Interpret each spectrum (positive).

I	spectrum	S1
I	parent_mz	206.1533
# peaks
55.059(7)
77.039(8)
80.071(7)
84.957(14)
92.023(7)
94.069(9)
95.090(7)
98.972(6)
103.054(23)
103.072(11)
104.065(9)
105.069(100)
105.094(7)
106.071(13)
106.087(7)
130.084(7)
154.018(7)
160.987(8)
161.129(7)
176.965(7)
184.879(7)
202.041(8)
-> Tentative composition C13H20NO+. RT 213 s.
Peak formulas, by exact mass: 105.069 C8H9+; 103.054 C8H7+; 77.039 C6H5+

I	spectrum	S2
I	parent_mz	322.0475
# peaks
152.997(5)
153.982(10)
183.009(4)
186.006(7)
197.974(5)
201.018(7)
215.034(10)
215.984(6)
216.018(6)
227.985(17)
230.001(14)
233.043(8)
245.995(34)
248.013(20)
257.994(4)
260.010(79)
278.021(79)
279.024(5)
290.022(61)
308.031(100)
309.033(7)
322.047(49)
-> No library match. Tentative formulas, best first: C13H12N3O5S+, score 0.15; C15H13ClNO5+, score 0.08. Neutral losses: CH4O to 290.022. RT 241 s.

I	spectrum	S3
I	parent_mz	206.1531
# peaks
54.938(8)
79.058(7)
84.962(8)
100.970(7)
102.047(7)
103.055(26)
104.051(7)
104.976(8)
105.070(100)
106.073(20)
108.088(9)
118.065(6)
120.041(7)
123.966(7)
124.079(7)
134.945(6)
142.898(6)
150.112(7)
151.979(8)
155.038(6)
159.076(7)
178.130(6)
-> Tentative composition C13H20NO+. RT 243 s.
Peak formulas, by exact mass: 118.065 C8H8N+ (loss of C5H12O); 105.070 C8H9+; 104.051 C7H6N+; 103.055 C8H7+

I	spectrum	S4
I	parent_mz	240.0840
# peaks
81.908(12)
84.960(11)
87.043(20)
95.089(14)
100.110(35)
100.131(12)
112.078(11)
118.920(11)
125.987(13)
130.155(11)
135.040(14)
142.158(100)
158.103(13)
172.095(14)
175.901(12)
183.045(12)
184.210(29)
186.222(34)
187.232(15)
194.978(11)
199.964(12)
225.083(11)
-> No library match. No formula scored well. Small ions: 100.110 C6H14N+, 87.043 C4H7O2+. RT 289 s.

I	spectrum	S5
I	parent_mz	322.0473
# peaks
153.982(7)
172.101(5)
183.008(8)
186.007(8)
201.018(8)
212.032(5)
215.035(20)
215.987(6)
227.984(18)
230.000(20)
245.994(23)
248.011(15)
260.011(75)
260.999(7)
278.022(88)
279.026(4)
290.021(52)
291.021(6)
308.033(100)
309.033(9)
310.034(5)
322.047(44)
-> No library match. Tentative formulas, best first: C13H12N3O5S+, score 0.08. Neutral losses: CH4O to 290.021. RT 304 s.

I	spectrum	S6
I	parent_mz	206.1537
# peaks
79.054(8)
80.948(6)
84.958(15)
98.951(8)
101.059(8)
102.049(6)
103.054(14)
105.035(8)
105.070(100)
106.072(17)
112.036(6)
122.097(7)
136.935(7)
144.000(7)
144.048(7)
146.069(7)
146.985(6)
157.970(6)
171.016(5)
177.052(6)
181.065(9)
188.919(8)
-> Tentative composition C13H20NO+. Likely class: Benzene and substituted derivatives. RT 309 s.
Peak formulas, by exact mass: 122.097 C8H12N+ (loss of C5H8O); 105.070 C8H9+; 105.035 C7H5O+; 103.054 C8H7+; 79.054 C6H7+

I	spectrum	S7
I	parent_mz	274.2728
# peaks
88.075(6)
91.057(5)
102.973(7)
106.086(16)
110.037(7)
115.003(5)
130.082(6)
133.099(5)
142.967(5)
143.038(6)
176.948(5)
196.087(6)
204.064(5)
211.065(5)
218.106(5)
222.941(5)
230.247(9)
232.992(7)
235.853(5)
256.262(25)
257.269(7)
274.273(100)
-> Tentative composition C16H36NO2+. RT 314 s.

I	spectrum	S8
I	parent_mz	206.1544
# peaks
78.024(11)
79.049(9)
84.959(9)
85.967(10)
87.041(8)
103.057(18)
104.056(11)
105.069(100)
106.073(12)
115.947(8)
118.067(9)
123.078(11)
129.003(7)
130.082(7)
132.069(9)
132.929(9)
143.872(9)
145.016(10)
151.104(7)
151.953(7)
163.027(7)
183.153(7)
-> Tentative composition C13H20NO+. RT 341 s.
Peak formulas, by exact mass: 118.067 C8H8N+ (loss of C5H12O); 105.069 C8H9+

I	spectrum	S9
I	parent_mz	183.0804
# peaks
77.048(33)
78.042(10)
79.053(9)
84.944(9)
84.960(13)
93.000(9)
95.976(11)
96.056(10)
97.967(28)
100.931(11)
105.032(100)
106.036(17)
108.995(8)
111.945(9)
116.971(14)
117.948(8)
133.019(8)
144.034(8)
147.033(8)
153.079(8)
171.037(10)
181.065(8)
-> Tentatively Benzophenone, O=C(c1ccccc1)c1ccccc1 (C13H10O, [M+H]+). Much of the strong signal is not assigned to this ion. RT 347 s.

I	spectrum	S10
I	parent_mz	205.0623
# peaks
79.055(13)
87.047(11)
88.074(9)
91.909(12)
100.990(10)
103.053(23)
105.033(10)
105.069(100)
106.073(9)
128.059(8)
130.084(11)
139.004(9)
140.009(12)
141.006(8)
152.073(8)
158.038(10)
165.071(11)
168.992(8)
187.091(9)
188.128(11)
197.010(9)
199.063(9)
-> Tentative composition C13H10NaO+. This ion alone may not settle the call. RT 349 s.

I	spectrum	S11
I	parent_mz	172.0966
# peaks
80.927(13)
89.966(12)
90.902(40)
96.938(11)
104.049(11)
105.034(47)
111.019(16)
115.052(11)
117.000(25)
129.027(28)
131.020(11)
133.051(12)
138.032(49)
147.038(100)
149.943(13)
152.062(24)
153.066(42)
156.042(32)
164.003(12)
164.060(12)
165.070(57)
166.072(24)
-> Tentative composition C8H14NO3+. Much of the strong signal is not assigned to this ion. RT 349 s.

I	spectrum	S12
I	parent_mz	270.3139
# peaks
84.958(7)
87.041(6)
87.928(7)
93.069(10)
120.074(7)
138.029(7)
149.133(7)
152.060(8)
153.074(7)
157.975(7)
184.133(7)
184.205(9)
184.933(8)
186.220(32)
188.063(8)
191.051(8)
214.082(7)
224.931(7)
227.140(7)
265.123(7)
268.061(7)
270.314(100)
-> Tentative composition C18H40N+. RT 364 s.

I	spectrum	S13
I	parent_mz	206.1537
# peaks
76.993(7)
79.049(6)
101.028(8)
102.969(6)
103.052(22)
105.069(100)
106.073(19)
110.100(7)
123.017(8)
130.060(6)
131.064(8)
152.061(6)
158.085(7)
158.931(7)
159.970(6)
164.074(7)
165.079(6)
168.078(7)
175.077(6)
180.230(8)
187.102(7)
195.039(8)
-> Tentative composition C13H20NO+. RT 371 s.
Peak formulas, by exact mass: 105.069 C8H9+

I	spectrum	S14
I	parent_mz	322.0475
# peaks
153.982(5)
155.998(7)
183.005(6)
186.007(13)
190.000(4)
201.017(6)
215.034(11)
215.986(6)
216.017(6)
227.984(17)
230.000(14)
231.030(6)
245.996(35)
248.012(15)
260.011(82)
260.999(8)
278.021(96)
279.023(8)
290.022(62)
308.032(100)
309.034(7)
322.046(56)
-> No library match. Tentative formulas, best first: C13H12N3O5S+, score 0.12. Neutral losses: CH4O to 290.022. RT 387 s.

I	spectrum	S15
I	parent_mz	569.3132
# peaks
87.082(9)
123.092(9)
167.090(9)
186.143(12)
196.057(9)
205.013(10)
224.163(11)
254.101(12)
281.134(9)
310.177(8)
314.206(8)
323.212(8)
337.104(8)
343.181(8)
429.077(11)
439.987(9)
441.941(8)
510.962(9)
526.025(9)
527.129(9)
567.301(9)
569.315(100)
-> Tentative composition C26H50O11P+. A better scan would help confirm this. RT 399 s.

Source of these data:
Source given for the study: environmental samples
Instrument: maXis
Preparation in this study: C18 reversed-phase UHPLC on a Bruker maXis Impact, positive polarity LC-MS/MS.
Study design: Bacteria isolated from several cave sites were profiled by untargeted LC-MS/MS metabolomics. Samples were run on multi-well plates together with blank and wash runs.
Material: bacterial isolate
Setting: cave
Title: Cave Bacteria Metabolic Profiling
